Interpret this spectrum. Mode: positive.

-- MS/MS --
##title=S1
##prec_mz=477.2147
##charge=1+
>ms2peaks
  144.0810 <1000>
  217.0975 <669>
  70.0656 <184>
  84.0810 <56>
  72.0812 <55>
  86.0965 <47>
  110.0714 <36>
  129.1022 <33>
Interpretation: Small ions: 144.0810 C10H10N+, 84.0810 C5H10N+, 72.0812 C4H10N+, 70.0656 C4H8N+. Often a marker: 70.0656 (proline immonium); isomers are possible. RT 248 s.

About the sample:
Organism or sample type: Bacteroides thetaiotaomicron
Mass spectrometer: Q Exactive
Time: 72 h
Extract: C18 SPE, methanol-water (1:1)
Treatment: Fries extract
Medium: PSB
Method: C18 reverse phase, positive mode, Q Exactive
Strain: VPI-5482
Project: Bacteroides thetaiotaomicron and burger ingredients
